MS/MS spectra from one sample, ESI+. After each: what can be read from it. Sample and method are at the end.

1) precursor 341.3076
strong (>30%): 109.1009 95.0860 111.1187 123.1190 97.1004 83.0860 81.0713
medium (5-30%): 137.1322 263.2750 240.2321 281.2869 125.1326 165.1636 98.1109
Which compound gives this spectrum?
Composition C21H41O3+; not identified further. A better scan would help confirm this. Observed at 9.6 min.
Peaks:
83.0860 = C6H11+
95.0860 = C7H11+
97.1004 = C7H13+
109.1009 = C8H13+
125.1326 = C9H17+
137.1322 = C10H17+
165.1636 = C12H21+

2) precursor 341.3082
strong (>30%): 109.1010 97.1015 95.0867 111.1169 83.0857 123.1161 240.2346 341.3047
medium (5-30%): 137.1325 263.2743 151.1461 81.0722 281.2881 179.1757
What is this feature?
Composition C21H41O3+; not identified further. A better scan would help confirm this. Observed at 9.6 min.
Peaks:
83.0857 = C6H11+
97.1015 = C7H13+
109.1010 = C8H13+
111.1169 = C8H15+
123.1161 = C9H15+
137.1325 = C10H17+
263.2743 = C19H35+ (loss of C2H6O3)
341.3047 = C21H41O3+ (precursor)

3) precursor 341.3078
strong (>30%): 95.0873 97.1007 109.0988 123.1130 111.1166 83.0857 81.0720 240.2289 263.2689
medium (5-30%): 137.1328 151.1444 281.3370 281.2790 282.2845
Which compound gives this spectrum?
Composition C21H41O3+; not identified further. A better scan would help confirm this. Some main peaks are unassigned, so the spectrum may be mixed. Observed at 9.6 min.

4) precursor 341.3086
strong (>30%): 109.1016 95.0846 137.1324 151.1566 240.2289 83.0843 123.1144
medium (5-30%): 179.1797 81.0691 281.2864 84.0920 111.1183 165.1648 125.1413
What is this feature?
Composition C21H41O3+; not identified further. Observed at 9.6 min.

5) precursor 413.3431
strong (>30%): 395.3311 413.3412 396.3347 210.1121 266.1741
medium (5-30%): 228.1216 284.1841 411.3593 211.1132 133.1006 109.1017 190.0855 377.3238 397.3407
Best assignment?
Fragments with one fitting formula: 133.1006 C10H13+, 109.1017 C8H13+. No formula scored well. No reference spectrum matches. Observed at 9.7 min.

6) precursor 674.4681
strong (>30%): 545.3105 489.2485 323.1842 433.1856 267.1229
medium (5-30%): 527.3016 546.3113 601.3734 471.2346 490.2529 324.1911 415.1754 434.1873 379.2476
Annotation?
[M+NH4]+ of C39H60O8; a weak lead is CC(C)(C)c1cc(CCC(=O)OCC(CO)(CO)COC(=O)CCc2cc(C(C)(C)C)c(O)c(C(C)(C)C)c2)cc(C(C)(C)C)c1O or something close to it. Likely class: Benzene and substituted derivatives. Observed at 9.7 min.
Peaks:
267.1229 = C14H19O5+
323.1842 = C18H27O5+
379.2476 = C22H35O5+
433.1856 = C23H29O8+
489.2485 = C27H37O8+
545.3105 = C31H45O8+
601.3734 = C35H53O8+ (loss of C4H11N)
Possible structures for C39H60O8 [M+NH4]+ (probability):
CC(C)(C)c1cc(CCC(=O)OCC(CO)(CO)COC(=O)CCc2cc(C(C)(C)C)c(O)c(C(C)(C)C)c2)cc(C(C)(C)C)c1O 0.43
not listed 0.57

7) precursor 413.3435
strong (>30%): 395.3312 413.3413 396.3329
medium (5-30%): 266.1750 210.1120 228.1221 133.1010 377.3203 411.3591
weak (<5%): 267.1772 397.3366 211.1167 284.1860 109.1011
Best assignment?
Losses from the precursor: H2O to 395.3312. Fragments with one fitting formula: 133.1010 C10H13+. No formula scored well. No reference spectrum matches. Observed at 9.7 min.

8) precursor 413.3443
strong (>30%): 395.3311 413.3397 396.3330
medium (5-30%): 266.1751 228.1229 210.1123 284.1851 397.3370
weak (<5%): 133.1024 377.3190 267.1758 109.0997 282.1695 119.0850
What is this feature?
Tentative composition C28H45O2+. The call may need more than this one scan. Observed at 9.8 min.
Peaks:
377.3190 = C28H41+ (loss of 2 H2O)
395.3311 = C28H43O+ (loss of H2O)
413.3397 = C28H45O2+ (precursor)
Possible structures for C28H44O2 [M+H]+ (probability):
CC1CCC2(CC1)OC1CC3C4CC=C5CC(O)CCC5(C)C4CCC3(C)C1C2C 0.11
not listed 0.89

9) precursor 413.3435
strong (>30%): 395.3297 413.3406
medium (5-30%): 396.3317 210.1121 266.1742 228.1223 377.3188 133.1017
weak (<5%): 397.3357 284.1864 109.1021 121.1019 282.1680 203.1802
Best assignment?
Losses from the precursor: H2O to 395.3297. Formula candidates: C28H45O2+ (score 0.85, explains 41%). Assuming C28H45O2+: fragment formulas: 395.3297 C28H43O+, 133.1017 C10H13+. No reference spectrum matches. Observed at 9.8 min.

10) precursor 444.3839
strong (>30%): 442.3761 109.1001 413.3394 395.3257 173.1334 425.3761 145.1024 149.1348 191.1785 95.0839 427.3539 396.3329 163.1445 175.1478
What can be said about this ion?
Losses from the precursor: NH3 to 427.3539, CH5N to 413.3394. Fragments with one fitting formula: 173.1334 C13H17+, 163.1445 C7H19N2O2+. No formula scored well. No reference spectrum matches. Observed at 9.8 min.

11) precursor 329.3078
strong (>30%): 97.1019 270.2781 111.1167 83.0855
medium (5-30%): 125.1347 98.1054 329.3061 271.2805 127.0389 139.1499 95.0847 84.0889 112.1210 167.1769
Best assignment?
Tentative composition C20H41O3+. This ion alone may not settle the call. Observed at 9.9 min.
Peaks:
83.0855 = C6H11+
95.0847 = C7H11+
97.1019 = C7H13+
111.1167 = C8H15+
329.3061 = C20H41O3+ (precursor)

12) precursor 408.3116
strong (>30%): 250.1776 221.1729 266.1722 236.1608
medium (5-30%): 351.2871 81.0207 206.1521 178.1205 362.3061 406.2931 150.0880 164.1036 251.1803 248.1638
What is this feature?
Tentative composition C22H43NNaO4+. This ion alone may not settle the call. Observed at 9.9 min.
Peaks:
81.0207 = C4H3NO+•
178.1205 = C9H17NNaO+
206.1521 = C11H21NNaO+
250.1776 = C13H25NNaO2+
266.1722 = C13H25NNaO3+
351.2871 = C20H40NaO3+ (loss of C2H3NO)

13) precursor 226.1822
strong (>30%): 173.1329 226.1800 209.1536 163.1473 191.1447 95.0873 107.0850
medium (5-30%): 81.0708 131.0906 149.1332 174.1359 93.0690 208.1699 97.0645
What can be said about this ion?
Composition C13H24NO2+; not identified further. A better scan would help confirm this. Observed at 9.9 min.
Peaks:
81.0708 = C6H9+
93.0690 = C7H9+
97.0645 = C6H9O+
107.0850 = C8H11+
163.1473 = C12H19+ (loss of CH5NO2)
173.1329 = C13H17+ (loss of 2 H2O + NH3)
208.1699 = C13H22NO+ (loss of H2O)
209.1536 = C13H21O2+ (loss of NH3)
226.1800 = C13H24NO2+ (precursor)

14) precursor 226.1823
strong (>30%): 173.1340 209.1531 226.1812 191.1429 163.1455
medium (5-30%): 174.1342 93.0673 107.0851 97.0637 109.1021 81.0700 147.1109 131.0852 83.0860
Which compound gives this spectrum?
Composition C13H24NO2+; not identified further. Observed at 9.9 min.
Peaks:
81.0700 = C6H9+
83.0860 = C6H11+
107.0851 = C8H11+
109.1021 = C8H13+
131.0852 = C10H11+ (loss of C3H13NO2)
191.1429 = C13H19O+ (loss of H2O + NH3)
209.1531 = C13H21O2+ (loss of NH3)
226.1812 = C13H24NO2+ (precursor)
Possible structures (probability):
CC(=O)C=CC12OC1(C)CCCC2(C)C as [M+NH4]+ 0.10
6-amino-6-(1-cyclohexylethyl)oxan-2-one, CC(C1CCCCC1)C1(N)CCCC(=O)O1 as [M+H]+ 0.04
CC1(C)OC1CCC1=CCCC(C=O)C1 as [M+NH4]+ 0.03
not listed 0.83

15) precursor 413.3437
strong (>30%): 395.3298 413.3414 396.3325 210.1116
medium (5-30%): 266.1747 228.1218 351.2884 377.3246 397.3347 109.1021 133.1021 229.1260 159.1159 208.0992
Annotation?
Tentative composition C28H45O2+. A better scan would help confirm this. Observed at 10.0 min.

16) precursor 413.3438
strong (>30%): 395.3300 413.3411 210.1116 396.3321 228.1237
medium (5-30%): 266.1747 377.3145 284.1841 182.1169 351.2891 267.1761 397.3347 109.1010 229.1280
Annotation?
Tentative composition C28H45O2+. A better scan would help confirm this. Observed at 10.0 min.

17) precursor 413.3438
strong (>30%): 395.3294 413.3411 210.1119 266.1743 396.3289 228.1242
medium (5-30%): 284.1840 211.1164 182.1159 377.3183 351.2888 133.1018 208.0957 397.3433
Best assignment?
Tentative composition C28H45O2+. A better scan would help confirm this. Some main peaks are unassigned, so the spectrum may be mixed. Observed at 10.0 min.

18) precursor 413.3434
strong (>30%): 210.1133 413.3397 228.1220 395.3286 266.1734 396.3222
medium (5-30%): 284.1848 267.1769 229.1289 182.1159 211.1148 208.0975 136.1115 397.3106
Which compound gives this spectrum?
Tentative composition C28H45O2+. A better scan would help confirm this. Some main peaks are unassigned, so the spectrum may be mixed. Observed at 10.0 min.

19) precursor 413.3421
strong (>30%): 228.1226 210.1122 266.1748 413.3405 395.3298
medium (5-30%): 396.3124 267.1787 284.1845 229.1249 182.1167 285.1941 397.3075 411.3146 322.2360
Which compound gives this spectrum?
Losses from the precursor: NH3 to 396.3124, H2O to 395.3298. Formula candidates: C23H45N2O4+ (score 0.89, explains 38%). Top candidate: [M+H]+ of C23H44N2O4. Assuming C23H45N2O4+: fragment formulas: 397.3075 C22H41N2O4+, 396.3124 C23H42NO4+, 228.1226 C11H18NO4+, 210.1122 C11H16NO3+. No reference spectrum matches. Observed at 10.1 min.

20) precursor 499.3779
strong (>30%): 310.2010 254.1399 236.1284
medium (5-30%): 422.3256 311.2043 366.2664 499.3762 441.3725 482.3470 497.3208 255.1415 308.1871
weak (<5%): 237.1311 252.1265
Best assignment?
Formula candidates: C27H51N2O6+ (score 0.23, explains 66%). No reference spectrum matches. Observed at 10.1 min.

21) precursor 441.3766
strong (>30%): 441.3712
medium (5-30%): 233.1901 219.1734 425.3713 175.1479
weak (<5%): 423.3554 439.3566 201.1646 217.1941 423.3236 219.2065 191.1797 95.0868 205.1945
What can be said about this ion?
Composition C30H49O2+; not identified further. A better scan would help confirm this. Observed at 10.1 min.

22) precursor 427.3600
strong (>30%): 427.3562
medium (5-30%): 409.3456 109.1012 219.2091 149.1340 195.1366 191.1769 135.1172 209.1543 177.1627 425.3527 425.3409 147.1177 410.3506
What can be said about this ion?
C29H47O2+; most likely C29H46O2 as [M+H]+. No structure assigned. Observed at 10.1 min.

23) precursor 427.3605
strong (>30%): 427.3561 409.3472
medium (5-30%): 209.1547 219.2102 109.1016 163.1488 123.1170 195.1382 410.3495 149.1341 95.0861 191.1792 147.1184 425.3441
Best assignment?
C29H47O2+; most likely C29H46O2 as [M+H]+. No structure assigned. Observed at 10.1 min.
Peaks:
95.0861 = C7H11+
109.1016 = C8H13+
123.1170 = C9H15+
163.1488 = C12H19+
191.1792 = C14H23+
195.1382 = C12H19O2+
209.1547 = C13H21O2+
219.2102 = C16H27+
409.3472 = C29H45O+ (loss of H2O)
427.3561 = C29H47O2+ (precursor)

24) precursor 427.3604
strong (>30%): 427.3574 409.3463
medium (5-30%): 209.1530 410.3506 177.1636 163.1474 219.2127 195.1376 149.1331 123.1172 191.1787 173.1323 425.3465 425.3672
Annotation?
C29H47O2+; most likely C29H46O2 as [M+H]+. No structure assigned. Observed at 10.1 min.
Peaks:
123.1172 = C9H15+
163.1474 = C12H19+
173.1323 = C13H17+
177.1636 = C13H21+
191.1787 = C14H23+
195.1376 = C12H19O2+
209.1530 = C13H21O2+
409.3463 = C29H45O+ (loss of H2O)
427.3574 = C29H47O2+ (precursor)

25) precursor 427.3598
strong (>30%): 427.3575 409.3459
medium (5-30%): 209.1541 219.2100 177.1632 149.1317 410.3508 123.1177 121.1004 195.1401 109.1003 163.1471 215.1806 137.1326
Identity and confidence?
C29H47O2+; most likely C29H46O2 as [M+H]+. No structure assigned. Observed at 10.2 min.
Peaks:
123.1177 = C9H15+
137.1326 = C10H17+
177.1632 = C13H21+
209.1541 = C13H21O2+
215.1806 = C16H23+
219.2100 = C16H27+
409.3459 = C29H45O+ (loss of H2O)
427.3575 = C29H47O2+ (precursor)

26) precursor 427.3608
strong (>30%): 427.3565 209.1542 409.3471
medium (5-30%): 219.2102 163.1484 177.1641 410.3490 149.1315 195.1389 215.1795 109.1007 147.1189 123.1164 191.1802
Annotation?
C29H47O2+; most likely C29H46O2 as [M+H]+. No structure assigned. Observed at 10.2 min.
Peaks:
109.1007 = C8H13+
123.1164 = C9H15+
163.1484 = C12H19+
177.1641 = C13H21+
191.1802 = C14H23+
195.1389 = C12H19O2+
209.1542 = C13H21O2+
215.1795 = C16H23+
219.2102 = C16H27+
409.3471 = C29H45O+ (loss of H2O)
427.3565 = C29H47O2+ (precursor)

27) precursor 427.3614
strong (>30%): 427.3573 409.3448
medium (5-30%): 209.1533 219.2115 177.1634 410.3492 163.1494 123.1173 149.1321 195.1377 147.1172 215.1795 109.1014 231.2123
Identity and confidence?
C29H47O2+; most likely C29H46O2 as [M+H]+. No structure assigned. Observed at 10.2 min.
Peaks:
109.1014 = C8H13+
123.1173 = C9H15+
177.1634 = C13H21+
195.1377 = C12H19O2+
209.1533 = C13H21O2+
215.1795 = C16H23+
219.2115 = C16H27+
427.3573 = C29H47O2+ (precursor)

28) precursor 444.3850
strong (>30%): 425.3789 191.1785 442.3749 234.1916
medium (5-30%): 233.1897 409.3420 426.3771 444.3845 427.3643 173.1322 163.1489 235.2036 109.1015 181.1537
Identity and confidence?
Tentative composition C29H50NO2+. The call may need more than this one scan. Observed at 10.2 min.

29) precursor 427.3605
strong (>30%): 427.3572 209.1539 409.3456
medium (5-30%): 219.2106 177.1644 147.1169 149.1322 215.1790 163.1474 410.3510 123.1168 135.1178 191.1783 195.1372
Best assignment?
C29H47O2+; most likely C29H46O2 as [M+H]+. No structure assigned. Observed at 10.2 min.
Peaks:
123.1168 = C9H15+
135.1178 = C10H15+
163.1474 = C12H19+
177.1644 = C13H21+
209.1539 = C13H21O2+
215.1790 = C16H23+
219.2106 = C16H27+
409.3456 = C29H45O+ (loss of H2O)
427.3572 = C29H47O2+ (precursor)

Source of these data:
Source: Euphorbia hyssopifolia
Instrument: Maxis II q-TOF
Preparation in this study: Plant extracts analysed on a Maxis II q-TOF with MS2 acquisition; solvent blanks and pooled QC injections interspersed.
Material: stem
Data set: Various plant parts
